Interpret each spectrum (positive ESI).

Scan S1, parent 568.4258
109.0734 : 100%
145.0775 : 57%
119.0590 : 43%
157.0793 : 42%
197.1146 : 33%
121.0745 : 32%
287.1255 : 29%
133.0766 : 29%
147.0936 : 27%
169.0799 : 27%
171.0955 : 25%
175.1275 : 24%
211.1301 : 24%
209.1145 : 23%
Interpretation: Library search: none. Formula: undetermined. Small ions: 133.0766 C8H9N2+. Eluted at 7.1 min.

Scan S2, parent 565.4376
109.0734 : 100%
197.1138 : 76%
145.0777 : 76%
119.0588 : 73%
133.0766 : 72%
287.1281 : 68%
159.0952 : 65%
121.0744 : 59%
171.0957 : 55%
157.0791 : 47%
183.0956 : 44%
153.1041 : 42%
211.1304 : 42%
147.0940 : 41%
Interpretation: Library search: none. Formula: undetermined. Small ions: 133.0766 C8H9N2+. Eluted at 7.1 min.

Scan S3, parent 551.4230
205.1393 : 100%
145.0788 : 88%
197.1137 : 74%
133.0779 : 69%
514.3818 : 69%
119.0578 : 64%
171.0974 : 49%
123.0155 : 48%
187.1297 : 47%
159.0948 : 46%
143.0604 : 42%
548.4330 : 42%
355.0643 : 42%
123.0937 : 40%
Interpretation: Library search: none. Formula: undetermined. Small ions: 143.0604 C9H7N2+. Eluted at 7.8 min.

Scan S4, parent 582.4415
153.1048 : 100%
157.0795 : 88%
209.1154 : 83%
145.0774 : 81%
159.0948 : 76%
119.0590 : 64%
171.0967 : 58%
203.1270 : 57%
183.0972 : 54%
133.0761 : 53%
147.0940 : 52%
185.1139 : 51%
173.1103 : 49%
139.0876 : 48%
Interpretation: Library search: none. Formula: undetermined. Small ions: 133.0761 C8H9N2+. Eluted at 7.2 min.

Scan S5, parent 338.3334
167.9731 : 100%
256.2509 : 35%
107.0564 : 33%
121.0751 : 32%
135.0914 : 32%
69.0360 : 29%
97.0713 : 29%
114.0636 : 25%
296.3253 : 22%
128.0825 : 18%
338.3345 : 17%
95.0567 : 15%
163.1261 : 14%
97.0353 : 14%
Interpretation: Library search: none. Formula: undetermined. Small ions: 135.0914 C8H11N2+. Eluted at 6.5 min.

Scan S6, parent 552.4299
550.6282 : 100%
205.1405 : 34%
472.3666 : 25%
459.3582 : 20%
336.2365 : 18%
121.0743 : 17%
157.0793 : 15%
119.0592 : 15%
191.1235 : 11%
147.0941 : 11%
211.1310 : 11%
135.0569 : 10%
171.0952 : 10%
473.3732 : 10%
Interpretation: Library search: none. Formula: undetermined. Eluted at 8.3 min.

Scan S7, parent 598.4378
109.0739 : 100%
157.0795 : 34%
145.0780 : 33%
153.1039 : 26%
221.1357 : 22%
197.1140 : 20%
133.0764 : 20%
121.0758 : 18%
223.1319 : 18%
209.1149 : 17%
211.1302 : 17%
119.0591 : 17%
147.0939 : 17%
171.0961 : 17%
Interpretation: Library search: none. Formula: undetermined. Small ions: 133.0764 C8H9N2+, 121.0758 C7H9N2+. Eluted at 6.5 min.

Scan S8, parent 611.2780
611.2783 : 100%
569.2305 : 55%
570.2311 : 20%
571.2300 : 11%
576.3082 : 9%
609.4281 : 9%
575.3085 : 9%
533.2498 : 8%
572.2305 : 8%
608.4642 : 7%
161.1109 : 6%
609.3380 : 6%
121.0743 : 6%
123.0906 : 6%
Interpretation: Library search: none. Formula: undetermined. Losses from the precursor: C3H6 to 569.2305. Eluted at 7.3 min.

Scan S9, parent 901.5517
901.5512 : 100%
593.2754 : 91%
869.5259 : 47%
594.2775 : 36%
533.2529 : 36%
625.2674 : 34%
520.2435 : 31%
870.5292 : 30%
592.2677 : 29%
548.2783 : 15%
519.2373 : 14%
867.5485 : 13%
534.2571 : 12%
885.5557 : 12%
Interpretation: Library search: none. Formula: undetermined. Losses from the precursor: CH4O to 869.5259. Eluted at 7.6 min.

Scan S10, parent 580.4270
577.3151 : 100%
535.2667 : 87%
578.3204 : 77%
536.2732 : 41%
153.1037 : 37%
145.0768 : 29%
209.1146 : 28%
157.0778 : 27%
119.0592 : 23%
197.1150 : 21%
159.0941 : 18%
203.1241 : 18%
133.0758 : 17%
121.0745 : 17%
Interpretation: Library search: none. Formula: undetermined. Small ions: 133.0758 C8H9N2+. Eluted at 7.2 min.

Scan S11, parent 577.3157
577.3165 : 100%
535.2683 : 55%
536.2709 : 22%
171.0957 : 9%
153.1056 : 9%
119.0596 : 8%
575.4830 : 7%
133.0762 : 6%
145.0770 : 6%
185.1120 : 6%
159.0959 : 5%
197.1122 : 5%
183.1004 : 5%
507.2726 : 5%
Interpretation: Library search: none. Formula: undetermined. Losses from the precursor: C3H6 to 535.2683. Small ions: 133.0762 C8H9N2+. Eluted at 7.2 min.

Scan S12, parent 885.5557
607.2542 : 100% C35H35N4O6+
547.2312 : 57%
608.2573 : 44%
885.5584 : 40% C55H73N4O6+ precursor
609.2707 : 26% C35H37N4O6+
606.2479 : 24% C35H34N4O6+•
548.2321 : 20%
591.2620 : 11%
610.2725 : 7%
549.2454 : 7%
579.2642 : 7%
575.2587 : 6%
857.5715 : 5%
531.2426 : 4%
Interpretation: C55H73N4O6+; most likely C55H72N4O6 as [M+H]+. No structure assigned. (p = 0.89). Eluted at 9.2 min.
Structure candidates for C55H72N4O6 [M+H]+, most likely first: C=CC1=C(C)C2=NC1=CC1=NC(=C(CC)C1=CO)C=c1[nH]c3c(c1C)C(=O)C(C(=O)OC)C=3C1=NC(=C2)C(C)C1CCC(=O)OCC=C(C)CCCC(C)CCCC(C)CCCC(C)C (0.30); C=CC1=C(C)C2=NC1=CC1=NC(=CC3=NC4=C(C5=NC(=C2)C(C)C5CCC(=O)OCC=C(C)CCCC(C)CCCC(C)CCCC(C)C)C(O)(C(=O)OC)C(=O)C4=C3C)C(CC)=C1C (0.07); C=CC1=C2C=C3N=C(C=c4[nH]c5c(c4C)C(=O)C(C(=O)OC)C=5C4=NC(=CC(=N2)C1=CO)C(C)C4CCC(=O)OCC=C(C)CCCC(C)CCCC(C)CCCC(C)C)C(CC)=C3C (0.04); none of these (0.59)

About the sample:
Sample origin: Moorena bouillonii
MS platform: impact HD
Setting: Guam
Latitude and longitude as deposited: 13.44 N, 144.64 E
Extract: dichloromethane-methanol (2:1)
Shrimp association: nonshrimp
Material: cyanobacterial biomass
Data set: Moorena bouillonii extracts
Keywords: Cyanobacterium, Moorena bouillonii
MassIVE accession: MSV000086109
